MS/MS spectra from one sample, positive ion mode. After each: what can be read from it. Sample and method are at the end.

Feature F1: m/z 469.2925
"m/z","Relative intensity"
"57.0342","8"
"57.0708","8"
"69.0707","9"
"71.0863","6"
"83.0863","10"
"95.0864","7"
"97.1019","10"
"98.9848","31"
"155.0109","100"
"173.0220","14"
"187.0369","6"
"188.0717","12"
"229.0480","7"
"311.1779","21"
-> Likely the lipid LPG O-16:1 (C22H45O8P, [M+H]+). It comes off at 13.3 min.

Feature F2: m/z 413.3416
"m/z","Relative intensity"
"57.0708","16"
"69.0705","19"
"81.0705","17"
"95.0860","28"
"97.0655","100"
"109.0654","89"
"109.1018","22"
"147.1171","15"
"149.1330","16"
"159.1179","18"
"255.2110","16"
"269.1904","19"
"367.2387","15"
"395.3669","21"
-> By mass alone: 109.0654 C7H9O+, 97.0655 C6H9O+, 95.0860 C7H11+. No confident formula. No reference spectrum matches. It comes off at 13.1 min.

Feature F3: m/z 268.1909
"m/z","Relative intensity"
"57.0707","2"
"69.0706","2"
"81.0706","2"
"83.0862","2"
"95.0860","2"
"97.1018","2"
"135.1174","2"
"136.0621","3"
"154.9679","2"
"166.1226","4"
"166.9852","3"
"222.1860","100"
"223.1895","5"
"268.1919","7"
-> Losses from the precursor: CH2O2 to 222.1860. C15H26NO3+; most likely C15H25NO3 as [M+H]+. No structure assigned. It comes off at 13.3 min.

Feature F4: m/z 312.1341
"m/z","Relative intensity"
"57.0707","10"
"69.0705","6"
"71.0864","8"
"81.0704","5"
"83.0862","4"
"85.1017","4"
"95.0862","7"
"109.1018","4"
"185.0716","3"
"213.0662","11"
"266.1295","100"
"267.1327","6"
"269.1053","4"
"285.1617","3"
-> Losses from the precursor: CH2O2 to 266.1295. Tentatively CC(C)C(NC(=O)c1cc2c(cn1)[nH]c1ccccc12)C(=O)O (C17H17N3O3, [M+H]+). It comes off at 13.0 min.
Ranked candidates for C17H17N3O3 [M+H]+: 0.64 CC(C)C(NC(=O)c1cc2c(cn1)[nH]c1ccccc12)C(=O)O; 0.06 Imazaquin, CC(C)C1(C)NC(c2nc3ccccc3cc2C(=O)O)=NC1=O; 0.30 not listed

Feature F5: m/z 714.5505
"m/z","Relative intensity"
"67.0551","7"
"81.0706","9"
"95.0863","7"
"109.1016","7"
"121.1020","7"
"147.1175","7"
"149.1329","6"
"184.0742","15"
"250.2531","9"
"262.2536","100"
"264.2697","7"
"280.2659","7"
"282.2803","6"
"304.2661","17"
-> Likely the lipid HexCer 34:2;O3 (C40H75NO9, [M+H]+). It comes off at 13.2 min.

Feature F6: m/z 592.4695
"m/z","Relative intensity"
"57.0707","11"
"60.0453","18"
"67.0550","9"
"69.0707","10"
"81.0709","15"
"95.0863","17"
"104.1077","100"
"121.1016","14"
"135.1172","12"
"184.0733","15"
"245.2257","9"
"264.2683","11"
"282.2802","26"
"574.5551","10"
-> Likely the lipid CerP 32:0;O2 (C32H66NO6P, [M+H]+). It comes off at 13.2 min.

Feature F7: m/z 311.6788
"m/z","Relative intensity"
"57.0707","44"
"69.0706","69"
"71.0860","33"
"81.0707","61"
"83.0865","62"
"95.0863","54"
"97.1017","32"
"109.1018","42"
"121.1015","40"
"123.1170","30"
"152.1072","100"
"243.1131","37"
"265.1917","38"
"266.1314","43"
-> By mass alone: 95.0863 C7H11+, 81.0707 C6H9+, 69.0706 C5H9+. No confident formula. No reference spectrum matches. It comes off at 13.2 min.

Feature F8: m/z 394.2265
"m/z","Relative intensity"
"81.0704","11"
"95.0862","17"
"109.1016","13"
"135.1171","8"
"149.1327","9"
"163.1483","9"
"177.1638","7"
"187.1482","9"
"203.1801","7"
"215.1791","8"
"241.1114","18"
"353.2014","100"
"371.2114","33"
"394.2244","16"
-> By mass alone: 109.1016 C8H13+, 95.0862 C7H11+, 81.0704 C6H9+. No confident formula. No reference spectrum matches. It comes off at 13.3 min.

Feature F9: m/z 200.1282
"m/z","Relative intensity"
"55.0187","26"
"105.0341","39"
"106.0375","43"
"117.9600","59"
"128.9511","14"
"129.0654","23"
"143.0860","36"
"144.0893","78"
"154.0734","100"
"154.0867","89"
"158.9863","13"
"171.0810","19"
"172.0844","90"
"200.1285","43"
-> Losses from the precursor: C2H6O to 154.0867. Best ion formula, uncertain: C10H18NO3+. Some main peaks are unassigned, so the spectrum may be mixed. It comes off at 13.0 min.

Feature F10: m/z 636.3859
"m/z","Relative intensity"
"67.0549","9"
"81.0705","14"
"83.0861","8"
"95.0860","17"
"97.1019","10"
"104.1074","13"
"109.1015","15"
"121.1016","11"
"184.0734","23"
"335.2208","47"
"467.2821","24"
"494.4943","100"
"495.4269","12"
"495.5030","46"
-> By mass alone: 109.1015 C8H13+, 95.0860 C7H11+, 81.0705 C6H9+. No confident formula. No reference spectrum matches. It comes off at 13.0 min.

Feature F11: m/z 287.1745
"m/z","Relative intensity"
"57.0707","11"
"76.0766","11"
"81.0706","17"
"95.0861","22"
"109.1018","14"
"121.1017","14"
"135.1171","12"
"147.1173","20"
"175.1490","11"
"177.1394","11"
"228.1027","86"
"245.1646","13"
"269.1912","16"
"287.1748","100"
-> Losses from the precursor: C2H2O to 245.1646, C3H9N to 228.1027. By mass alone: 147.1173 C11H15+, 95.0861 C7H11+, 81.0706 C6H9+. Formula candidates: C17H23N2O2+ (score 0.42, explains 70%). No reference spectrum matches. It comes off at 13.0 min.

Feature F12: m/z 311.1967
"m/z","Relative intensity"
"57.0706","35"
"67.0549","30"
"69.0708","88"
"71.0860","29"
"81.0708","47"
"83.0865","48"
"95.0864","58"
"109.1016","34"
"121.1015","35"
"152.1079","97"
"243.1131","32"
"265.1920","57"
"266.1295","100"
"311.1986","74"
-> Losses from the precursor: CH2O2 to 265.1920. By mass alone: 152.1079 C9H14NO+, 95.0864 C7H11+, 57.0706 C4H9+. No confident formula. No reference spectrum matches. It comes off at 13.2 min.

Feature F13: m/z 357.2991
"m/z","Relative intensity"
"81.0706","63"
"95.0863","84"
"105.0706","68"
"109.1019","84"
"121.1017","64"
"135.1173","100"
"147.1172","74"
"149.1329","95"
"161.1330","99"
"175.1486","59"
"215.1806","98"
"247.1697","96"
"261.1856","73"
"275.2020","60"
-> By mass alone: 149.1329 C11H17+, 135.1173 C10H15+, 95.0863 C7H11+. Formula candidates: C21H41O4+ (score 0.40, explains 66%). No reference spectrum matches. It comes off at 13.2 min.

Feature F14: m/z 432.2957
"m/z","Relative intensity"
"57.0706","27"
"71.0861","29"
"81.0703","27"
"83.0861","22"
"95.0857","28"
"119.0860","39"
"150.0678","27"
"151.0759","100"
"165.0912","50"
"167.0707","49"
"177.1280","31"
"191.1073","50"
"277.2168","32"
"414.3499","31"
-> Best ion formula, uncertain: C22H42NO7+. Another ion of the same compound would help confirm this. It comes off at 13.3 min.

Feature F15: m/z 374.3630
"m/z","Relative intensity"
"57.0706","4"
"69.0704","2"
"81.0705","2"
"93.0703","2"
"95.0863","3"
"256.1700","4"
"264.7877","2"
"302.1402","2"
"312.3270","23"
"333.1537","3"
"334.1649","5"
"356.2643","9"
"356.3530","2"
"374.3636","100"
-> Best ion formula, uncertain: C22H48NO3+. It comes off at 13.2 min.
Ranked candidates: 0.06 9-hydroxydocosanoic acid, CCCCCCCCCCCCCC(O)CCCCCCCC(=O)O as [M+NH4]+; 0.03 N,N-bis(1-hydroxyethyl)octadecan-1-amine oxide, CCCCCCCCCCCCCCCCCC[N+]([O-])(C(C)O)C(C)O as [M+H]+; 0.03 hexadecyl-tris(2-hydroxyethyl)azanium, CCCCCCCCCCCCCCCC[N+](CCO)(CCO)CCO as [M]+; 0.88 not listed

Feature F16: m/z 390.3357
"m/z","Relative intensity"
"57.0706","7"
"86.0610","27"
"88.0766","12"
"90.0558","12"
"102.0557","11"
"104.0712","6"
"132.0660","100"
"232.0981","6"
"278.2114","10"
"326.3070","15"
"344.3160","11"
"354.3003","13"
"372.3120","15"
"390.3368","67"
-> By mass alone: 132.0660 C5H10NO3+, 90.0558 C3H8NO2+, 88.0766 C4H10NO+. No confident formula. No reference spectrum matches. It comes off at 13.2 min.

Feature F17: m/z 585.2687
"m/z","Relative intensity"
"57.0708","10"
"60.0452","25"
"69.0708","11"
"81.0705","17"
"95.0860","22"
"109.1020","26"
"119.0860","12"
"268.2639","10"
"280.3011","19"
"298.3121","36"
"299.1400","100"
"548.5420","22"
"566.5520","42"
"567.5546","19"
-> By mass alone: 109.1020 C8H13+, 95.0860 C7H11+, 60.0452 C2H6NO+. No confident formula. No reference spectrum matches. It comes off at 13.1 min.

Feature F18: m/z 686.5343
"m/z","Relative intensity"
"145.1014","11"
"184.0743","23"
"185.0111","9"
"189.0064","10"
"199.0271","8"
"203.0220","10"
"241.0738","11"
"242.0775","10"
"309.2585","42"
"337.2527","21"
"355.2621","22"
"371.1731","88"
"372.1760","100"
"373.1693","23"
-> Best ion formula, uncertain: C42H72NO6+. This scan alone may not settle the call. It comes off at 13.3 min.

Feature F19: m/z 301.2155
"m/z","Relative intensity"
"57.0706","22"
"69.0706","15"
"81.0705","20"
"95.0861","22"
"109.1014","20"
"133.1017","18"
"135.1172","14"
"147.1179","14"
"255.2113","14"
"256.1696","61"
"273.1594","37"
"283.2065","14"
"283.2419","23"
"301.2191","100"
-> Losses from the precursor: H2O to 283.2065, CH2O2 to 255.2113. The ion is C20H29O2+. It comes off at 13.3 min.

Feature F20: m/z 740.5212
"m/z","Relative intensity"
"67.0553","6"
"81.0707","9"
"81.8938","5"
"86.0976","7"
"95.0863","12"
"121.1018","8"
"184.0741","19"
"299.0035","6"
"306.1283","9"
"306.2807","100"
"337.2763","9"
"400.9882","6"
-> Tentatively LNAPE 18:2/N-18:2, CCCCCC=CCC=CCCCCCCCC(=O)NCCOP(=O)(O)OCC(O)COC(=O)CCCCCCCC=CCC=CCCCCC or a related isomer (C41H74NO8P, [M+H]+). Likely class: Glycerophospholipids. It comes off at 13.3 min.
Ranked candidates for C41H74NO8P [M+H]+: 0.55 LNAPE 18:2/N-18:2, CCCCCC=CCC=CCCCCCCCC(=O)NCCOP(=O)(O)OCC(O)COC(=O)CCCCCCCC=CCC=CCCCCC; 0.45 not listed

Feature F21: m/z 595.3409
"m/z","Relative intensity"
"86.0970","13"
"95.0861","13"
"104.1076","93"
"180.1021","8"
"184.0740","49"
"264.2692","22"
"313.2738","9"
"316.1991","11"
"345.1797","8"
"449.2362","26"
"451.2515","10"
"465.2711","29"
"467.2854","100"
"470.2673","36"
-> By mass alone: 104.1076 C5H14NO+, 95.0861 C7H11+, 86.0970 C5H12N+. Commonly read as 104.1076 (choline), though other structures fit. No confident formula. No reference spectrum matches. It comes off at 13.1 min.

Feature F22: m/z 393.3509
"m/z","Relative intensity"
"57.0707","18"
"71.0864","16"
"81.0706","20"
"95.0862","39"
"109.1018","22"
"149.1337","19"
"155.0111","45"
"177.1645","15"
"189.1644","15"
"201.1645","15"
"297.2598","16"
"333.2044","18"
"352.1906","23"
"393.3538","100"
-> The ion is C29H45+. Another ion of the same compound would help confirm this. It comes off at 13.0 min.

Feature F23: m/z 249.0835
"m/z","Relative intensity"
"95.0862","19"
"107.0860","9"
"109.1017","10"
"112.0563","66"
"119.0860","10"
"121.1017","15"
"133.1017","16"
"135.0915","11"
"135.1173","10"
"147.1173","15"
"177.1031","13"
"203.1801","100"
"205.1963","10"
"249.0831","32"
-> By mass alone: 95.0862 C7H11+. No confident formula. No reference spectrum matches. It comes off at 13.1 min.

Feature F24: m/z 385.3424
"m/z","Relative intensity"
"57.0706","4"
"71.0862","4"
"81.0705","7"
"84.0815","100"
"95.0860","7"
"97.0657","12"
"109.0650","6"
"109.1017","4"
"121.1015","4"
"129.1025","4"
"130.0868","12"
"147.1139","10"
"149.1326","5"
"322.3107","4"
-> C22H45N2O3+; most likely C22H44N2O3 as [M+H]+. No structure assigned. Likely class: Carboxylic acids and derivatives. It comes off at 13.4 min.
Ranked candidates for C22H44N2O3 [M+H]+: 0.18 2-amino-6-(hexadecanoylamino)hexanoic acid, CCCCCCCCCCCCCCCC(=O)NCCCCC(N)C(=O)O; 0.12 Lys-C16:0, CCCCCCCCCCCCCCCC(=O)NC(CCCCN)C(=O)O; 0.70 not listed

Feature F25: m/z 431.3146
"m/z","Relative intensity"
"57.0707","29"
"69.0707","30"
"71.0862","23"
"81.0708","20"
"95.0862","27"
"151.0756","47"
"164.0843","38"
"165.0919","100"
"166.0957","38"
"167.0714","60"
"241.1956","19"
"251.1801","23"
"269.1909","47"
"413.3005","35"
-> Best ion formula, uncertain: C27H43O4+. The call may need more than this one scan. It comes off at 13.0 min.

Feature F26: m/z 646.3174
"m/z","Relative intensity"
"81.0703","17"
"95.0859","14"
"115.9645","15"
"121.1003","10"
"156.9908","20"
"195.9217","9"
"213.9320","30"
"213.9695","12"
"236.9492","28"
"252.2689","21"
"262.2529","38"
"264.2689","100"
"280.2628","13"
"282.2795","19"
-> By mass alone: 95.0859 C7H11+, 81.0703 C6H9+. No confident formula. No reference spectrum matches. It comes off at 13.1 min.

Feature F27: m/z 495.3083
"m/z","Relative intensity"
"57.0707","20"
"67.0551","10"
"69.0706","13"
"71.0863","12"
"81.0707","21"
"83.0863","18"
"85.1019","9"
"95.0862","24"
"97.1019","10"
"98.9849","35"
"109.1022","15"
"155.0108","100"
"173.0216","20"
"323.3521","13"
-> C24H48O8P+; most likely C24H47O8P as [M+H]+. No structure assigned. Likely class: Glycerophospholipids. It comes off at 13.1 min.

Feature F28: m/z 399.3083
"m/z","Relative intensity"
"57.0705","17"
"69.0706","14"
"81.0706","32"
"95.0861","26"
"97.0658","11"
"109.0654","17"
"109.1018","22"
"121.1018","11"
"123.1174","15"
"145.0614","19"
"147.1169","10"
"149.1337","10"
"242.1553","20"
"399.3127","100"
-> By mass alone: 109.1018 C8H13+, 95.0861 C7H11+, 81.0706 C6H9+. No confident formula. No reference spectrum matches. It comes off at 13.3 min.

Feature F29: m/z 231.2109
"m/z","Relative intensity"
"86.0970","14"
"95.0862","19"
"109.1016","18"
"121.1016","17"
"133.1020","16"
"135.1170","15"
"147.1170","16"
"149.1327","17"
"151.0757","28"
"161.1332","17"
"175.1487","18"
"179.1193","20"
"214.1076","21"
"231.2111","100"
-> Losses from the precursor: C4H8 to 175.1487. By mass alone: 121.1016 C9H13+, 109.1016 C8H13+, 95.0862 C7H11+. No confident formula. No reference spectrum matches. It comes off at 13.2 min.

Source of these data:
Source given for the study: cereal vinegar sediment (food)
Instrument: Q Exactive HF-X
Preparation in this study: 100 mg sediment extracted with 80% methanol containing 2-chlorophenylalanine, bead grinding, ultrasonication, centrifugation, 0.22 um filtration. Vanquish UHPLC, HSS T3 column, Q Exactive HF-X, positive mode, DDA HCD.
Sample: material: cereal vinegar sediment; method: positive mode, HSS T3, Q Exactive HF-X; extract: 80% methanol
Dataset: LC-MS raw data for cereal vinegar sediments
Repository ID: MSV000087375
